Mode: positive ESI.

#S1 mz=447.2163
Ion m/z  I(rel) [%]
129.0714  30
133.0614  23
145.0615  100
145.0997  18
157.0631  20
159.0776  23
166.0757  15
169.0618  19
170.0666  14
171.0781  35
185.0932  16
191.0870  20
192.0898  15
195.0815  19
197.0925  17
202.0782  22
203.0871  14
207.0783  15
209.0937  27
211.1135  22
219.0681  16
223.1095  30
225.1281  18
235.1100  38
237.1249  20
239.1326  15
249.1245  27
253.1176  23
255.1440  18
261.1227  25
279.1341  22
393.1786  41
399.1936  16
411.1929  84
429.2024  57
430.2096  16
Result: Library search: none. No confident formula. Fragments with one fitting formula: 145.0997 C11H13+. Retention 3.1 min.

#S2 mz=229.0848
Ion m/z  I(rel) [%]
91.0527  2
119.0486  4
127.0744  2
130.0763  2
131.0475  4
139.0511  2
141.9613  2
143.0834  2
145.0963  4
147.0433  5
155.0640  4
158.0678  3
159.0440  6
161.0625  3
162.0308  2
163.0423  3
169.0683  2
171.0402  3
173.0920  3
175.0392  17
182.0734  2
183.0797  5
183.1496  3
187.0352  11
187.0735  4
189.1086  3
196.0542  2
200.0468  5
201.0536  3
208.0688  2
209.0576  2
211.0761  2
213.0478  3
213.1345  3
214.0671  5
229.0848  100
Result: The ion is C14H13O3+. Retention 3.2 min.

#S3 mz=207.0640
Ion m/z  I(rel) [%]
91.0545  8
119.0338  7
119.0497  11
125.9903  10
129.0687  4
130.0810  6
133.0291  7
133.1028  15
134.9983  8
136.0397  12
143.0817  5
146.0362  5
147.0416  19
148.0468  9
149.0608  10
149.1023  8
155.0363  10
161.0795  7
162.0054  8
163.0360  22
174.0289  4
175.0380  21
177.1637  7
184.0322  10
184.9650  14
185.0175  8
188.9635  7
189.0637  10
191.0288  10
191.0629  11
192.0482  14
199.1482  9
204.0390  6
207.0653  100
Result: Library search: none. No confident formula. Neutral losses: CH4O to 175.0380, C2H7N to 162.0054. Fragments with one fitting formula: 129.0687 C10H9+, 119.0338 C5H3N4+. Retention 3.0 min.

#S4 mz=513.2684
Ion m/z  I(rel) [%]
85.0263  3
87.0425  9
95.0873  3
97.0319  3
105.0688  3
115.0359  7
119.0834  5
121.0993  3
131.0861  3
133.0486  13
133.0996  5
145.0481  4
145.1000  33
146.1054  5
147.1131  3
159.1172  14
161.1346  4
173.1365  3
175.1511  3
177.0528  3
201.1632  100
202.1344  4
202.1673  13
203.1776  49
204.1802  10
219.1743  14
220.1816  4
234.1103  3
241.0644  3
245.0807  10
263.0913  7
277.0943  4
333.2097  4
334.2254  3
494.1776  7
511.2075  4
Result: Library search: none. No confident formula. Fragments with one fitting formula: 145.1000 C11H13+, 133.0996 C10H13+, 133.0486 C5H9O4+. Retention 3.0 min.

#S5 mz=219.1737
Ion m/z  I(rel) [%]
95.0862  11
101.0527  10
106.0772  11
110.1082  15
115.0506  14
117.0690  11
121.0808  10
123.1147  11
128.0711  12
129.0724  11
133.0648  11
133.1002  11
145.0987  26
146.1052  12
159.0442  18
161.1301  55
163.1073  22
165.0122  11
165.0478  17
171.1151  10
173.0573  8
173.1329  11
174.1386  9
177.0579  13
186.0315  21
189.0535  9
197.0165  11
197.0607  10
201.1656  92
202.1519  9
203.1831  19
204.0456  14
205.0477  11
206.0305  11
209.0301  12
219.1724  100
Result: Tentative composition C15H23O+. This scan alone may not settle the call. Retention 3.2 min.

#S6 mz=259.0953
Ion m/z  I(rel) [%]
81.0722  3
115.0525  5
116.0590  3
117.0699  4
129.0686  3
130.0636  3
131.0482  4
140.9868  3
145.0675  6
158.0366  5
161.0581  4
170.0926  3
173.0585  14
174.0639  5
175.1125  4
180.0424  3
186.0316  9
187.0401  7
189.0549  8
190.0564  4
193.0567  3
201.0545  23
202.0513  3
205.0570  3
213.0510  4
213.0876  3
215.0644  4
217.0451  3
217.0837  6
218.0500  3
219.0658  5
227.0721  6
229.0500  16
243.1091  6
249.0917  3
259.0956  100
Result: The ion is C15H15O4+. Retention 3.2 min.

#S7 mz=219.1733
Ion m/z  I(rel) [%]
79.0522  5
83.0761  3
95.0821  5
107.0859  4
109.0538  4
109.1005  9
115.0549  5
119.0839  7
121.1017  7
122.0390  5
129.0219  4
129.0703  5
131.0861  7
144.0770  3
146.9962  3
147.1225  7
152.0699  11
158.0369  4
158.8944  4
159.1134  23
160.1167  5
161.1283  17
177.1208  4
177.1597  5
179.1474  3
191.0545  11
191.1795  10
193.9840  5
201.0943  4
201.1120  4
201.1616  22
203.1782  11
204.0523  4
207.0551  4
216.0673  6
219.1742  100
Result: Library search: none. No confident formula. Neutral losses: H2O to 201.1616. Fragments with one fitting formula: 119.0839 C9H11+, 109.1005 C8H13+. Retention 3.0 min.

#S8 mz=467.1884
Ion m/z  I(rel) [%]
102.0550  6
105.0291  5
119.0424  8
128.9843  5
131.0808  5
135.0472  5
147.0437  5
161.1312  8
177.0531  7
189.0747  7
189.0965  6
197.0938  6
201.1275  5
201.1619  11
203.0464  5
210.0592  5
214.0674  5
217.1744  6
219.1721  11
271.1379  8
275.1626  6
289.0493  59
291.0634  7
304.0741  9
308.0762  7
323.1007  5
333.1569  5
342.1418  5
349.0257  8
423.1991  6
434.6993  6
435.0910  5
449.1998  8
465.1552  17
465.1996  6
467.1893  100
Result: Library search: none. No confident formula. Neutral losses: CO2 to 423.1991. Fragments with one fitting formula: 161.1312 C12H17+, 131.0808 C5H11N2O2+. Retention 3.0 min.

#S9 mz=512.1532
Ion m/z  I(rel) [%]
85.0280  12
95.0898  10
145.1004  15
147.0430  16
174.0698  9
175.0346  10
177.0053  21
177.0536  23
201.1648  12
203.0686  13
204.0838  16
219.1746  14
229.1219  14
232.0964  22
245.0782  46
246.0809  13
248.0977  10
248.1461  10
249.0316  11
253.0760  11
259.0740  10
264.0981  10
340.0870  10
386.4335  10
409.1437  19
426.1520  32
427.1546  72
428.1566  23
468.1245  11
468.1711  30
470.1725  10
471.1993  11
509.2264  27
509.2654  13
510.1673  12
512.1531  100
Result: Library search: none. No confident formula. Neutral losses: C3H2O3 to 426.1520. Fragments with one fitting formula: 145.1004 C11H13+, 85.0280 C4H5O2+. Retention 3.0 min.

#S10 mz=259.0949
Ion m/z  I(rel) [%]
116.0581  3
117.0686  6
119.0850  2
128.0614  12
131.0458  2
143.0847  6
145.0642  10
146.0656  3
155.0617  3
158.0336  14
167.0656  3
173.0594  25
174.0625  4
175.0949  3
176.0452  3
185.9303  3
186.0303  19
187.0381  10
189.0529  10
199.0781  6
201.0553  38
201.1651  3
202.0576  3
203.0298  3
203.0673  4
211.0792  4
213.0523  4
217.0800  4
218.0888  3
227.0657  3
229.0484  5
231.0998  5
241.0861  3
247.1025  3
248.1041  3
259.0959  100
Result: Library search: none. No confident formula. Neutral losses: CO to 231.0998. Fragments with one fitting formula: 143.0847 C11H11+, 119.0850 C9H11+, 117.0686 C9H9+. Retention 3.1 min.

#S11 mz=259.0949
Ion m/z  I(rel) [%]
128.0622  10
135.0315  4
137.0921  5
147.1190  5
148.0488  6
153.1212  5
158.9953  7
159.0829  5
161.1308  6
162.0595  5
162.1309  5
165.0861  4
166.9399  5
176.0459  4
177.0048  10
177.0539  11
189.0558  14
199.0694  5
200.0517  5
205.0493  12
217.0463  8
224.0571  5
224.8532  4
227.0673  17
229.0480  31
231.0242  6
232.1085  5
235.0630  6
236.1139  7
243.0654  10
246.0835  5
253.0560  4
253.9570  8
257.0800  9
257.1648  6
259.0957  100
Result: The ion is C15H15O4+. Retention 3.0 min.

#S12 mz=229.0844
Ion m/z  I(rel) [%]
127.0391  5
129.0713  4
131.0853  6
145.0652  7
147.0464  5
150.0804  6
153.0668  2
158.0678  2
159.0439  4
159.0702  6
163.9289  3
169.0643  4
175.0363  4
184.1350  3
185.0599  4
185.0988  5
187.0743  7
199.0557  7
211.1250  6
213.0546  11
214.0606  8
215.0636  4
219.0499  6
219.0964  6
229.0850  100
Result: Likely formula C14H12O3 ([M+H]+, ion C14H13O3+). Retention 3.2 min.

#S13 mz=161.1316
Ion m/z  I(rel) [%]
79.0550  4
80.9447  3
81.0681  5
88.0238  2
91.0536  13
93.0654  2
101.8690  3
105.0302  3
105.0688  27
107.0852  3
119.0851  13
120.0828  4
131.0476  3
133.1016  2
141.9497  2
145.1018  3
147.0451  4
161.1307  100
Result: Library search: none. Ranked ion formulas (unconfirmed): C12H17+ 0.73. Under C12H17+: fragment formulas: 119.0851 C9H11+, 107.0852 C8H11+, 105.0688 C8H9+, 91.0536 C7H7+. Neutral losses: C3H6 to 119.0851, C4H8 to 105.0688. Retention 3.1 min.

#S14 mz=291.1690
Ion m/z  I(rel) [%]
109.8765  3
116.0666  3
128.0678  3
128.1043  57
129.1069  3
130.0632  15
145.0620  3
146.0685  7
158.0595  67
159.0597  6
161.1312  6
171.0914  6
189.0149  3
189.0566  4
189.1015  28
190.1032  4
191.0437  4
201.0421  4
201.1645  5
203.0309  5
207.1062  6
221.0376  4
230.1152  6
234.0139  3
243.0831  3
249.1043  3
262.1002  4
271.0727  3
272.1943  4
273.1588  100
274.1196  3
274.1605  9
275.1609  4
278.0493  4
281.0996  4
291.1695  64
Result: Tentative composition C16H23N2O3+. Retention 3.1 min.

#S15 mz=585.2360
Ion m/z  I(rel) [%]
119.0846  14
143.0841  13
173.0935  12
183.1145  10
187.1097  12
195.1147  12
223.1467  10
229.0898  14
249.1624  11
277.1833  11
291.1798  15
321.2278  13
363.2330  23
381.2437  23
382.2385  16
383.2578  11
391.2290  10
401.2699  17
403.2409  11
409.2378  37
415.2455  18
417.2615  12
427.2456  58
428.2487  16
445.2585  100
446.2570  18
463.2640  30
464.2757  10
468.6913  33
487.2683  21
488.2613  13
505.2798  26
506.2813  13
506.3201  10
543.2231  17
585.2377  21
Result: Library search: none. No confident formula. Neutral losses: C2H2O to 543.2231, SO3 to 505.2798. Fragments with one fitting formula: 143.0841 C11H11+, 119.0846 C9H11+. Retention 3.2 min.

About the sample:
Organism or sample type: Citrus sinensis
Instrument: maXis 4G
Preparation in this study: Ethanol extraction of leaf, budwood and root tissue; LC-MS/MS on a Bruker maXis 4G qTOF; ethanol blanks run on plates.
Sample metadata: material: Budwood; setting: orchard grove; strain: Parson Brown scion; disease rating: 3; health: Sick; extract: ethanol; genotype: rootstock Sour Orange
Data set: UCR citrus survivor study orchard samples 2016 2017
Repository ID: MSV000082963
